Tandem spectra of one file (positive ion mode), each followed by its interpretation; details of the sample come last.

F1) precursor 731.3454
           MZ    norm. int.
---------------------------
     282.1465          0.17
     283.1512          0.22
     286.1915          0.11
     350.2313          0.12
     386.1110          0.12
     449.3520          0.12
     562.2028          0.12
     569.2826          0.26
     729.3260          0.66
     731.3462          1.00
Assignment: Best ion formula, uncertain: C37H47N8O8+. Another ion of the same compound would help confirm this. Elutes at 4.1 min.

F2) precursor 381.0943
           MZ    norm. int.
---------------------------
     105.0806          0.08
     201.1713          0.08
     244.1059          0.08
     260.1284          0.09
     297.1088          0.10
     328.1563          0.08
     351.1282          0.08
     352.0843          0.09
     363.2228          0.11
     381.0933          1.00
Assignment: Best ion formula, uncertain: C19H18NaO7+. This scan alone may not settle the call. Elutes at 4.1 min.

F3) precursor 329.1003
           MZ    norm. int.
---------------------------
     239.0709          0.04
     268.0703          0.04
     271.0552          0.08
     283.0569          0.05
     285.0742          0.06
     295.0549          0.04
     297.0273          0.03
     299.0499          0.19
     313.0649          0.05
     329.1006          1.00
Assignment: Ion C18H17O6+, likely [M+H]+ of C18H16O6; structure open. Elutes at 4.1 min.

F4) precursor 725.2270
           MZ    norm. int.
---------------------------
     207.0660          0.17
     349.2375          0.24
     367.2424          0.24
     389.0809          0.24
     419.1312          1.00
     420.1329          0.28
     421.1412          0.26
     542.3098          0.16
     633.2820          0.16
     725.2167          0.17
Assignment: Best ion formula, uncertain: C33H41O18+. Elutes at 4.1 min.
Chance of each structure for C33H40O18 [M+H]+: Natsudaidain 3-(4-O-3-hydroxy-3-methylglutaroylglucoside), COc1ccc(-c2oc3c(OC)c(OC)c(OC)c(OC)c3c(=O)c2OC2OC(CO)C(OC(=O)CC(C)(O)CC(=O)O)C(O)C2O)cc1OC, p=14% | COc1ccc(-c2oc3c(OC)c(OC)c(OC)c(OC)c3c(=O)c2OC2OC(COC(=O)CC(C)(O)CC(=O)O)C(O)C(O)C2O)cc1OC, p=4% | not listed, p=82%

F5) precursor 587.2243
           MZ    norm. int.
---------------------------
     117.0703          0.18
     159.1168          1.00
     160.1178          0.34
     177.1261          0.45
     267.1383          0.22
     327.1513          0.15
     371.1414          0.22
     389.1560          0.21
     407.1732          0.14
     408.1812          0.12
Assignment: By mass alone: 159.1168 C12H15+, 117.0703 C9H9+. Elutes at 4.1 min.

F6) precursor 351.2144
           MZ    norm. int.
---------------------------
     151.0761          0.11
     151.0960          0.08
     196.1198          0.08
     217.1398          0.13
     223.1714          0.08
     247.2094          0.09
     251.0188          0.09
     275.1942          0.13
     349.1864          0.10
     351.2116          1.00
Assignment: Best ion formula, uncertain: C20H31O5+. This scan alone may not settle the call. Elutes at 4.2 min.

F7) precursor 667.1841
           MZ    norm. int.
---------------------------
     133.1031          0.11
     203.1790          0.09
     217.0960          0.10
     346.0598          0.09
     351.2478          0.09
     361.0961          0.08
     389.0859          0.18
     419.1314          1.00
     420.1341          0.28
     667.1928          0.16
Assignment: Best ion formula, uncertain: C30H35O17+. This scan alone may not settle the call. Elutes at 4.2 min.

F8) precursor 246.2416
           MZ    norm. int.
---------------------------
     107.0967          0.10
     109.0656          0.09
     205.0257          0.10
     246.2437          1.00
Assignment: Best ion formula, uncertain: C14H32NO2+. This scan alone may not settle the call. Elutes at 4.2 min.

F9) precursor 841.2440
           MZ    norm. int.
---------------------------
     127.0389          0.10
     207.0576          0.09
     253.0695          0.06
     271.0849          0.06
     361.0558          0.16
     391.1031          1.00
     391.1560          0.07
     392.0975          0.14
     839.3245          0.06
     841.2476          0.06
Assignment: Best ion formula, uncertain: C37H45O22+. This scan alone may not settle the call. Elutes at 4.2 min.

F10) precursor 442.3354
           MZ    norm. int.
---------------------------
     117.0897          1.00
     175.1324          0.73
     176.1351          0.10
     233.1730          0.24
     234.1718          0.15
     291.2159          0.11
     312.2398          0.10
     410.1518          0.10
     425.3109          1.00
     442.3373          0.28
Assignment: Best ion formula, uncertain: C21H48NO8+. Another ion of the same compound would help confirm this. Elutes at 4.3 min.

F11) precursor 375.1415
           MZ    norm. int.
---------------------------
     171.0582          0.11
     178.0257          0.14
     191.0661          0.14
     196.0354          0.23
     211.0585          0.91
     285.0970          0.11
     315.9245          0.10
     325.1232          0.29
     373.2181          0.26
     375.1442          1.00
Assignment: Best ion formula, uncertain: C20H23O7+. This scan alone may not settle the call. Elutes at 4.3 min.
Chance of each structure for C20H22O7 [M+H]+: COc1ccc(CC2CC(=O)c3c(cc(OC)c(OC)c3OC)O2)c(O)c1, p=15% | 5,6,7,3',4'-Pentamethoxyflavanone, COc1ccc(C2CC(=O)c3c(cc(OC)c(OC)c3OC)O2)cc1OC, p=6% | COc1ccc(C=CC(=O)c2c(O)cc(OC)c(OC)c2OC)cc1OC, p=5% | not listed, p=74%

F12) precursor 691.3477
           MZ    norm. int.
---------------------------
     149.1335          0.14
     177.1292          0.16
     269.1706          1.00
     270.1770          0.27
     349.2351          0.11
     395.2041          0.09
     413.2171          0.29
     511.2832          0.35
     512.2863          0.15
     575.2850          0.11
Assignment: Mass differences fit C6H12O6 to 511.2832. By mass alone: 149.1335 C11H17+. Elutes at 4.3 min.

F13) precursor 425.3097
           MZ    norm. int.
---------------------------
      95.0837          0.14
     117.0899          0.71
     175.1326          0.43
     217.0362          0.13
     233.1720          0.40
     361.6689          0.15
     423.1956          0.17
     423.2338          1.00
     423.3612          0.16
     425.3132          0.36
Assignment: Best ion formula, uncertain: C21H45O8+. Elutes at 4.3 min.

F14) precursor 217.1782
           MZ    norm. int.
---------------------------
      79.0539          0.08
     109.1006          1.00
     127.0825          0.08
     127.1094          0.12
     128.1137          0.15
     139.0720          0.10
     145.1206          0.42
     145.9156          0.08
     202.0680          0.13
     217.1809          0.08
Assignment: Ion C12H25O3+, likely [M+H]+ of C12H24O3; structure open. Likely class: Fatty Acyls. This scan alone may not settle the call. Elutes at 4.3 min.

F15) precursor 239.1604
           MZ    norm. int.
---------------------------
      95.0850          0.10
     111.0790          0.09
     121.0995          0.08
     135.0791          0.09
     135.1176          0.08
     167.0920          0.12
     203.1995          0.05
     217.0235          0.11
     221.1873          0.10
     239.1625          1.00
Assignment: Best ion formula, uncertain: C12H24NaO3+. Another ion of the same compound would help confirm this. Elutes at 4.3 min.

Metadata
Species: Citrus sinensis
MS platform: maXis 4G
Run details: extract: ethanol (100%); material: leaf
Data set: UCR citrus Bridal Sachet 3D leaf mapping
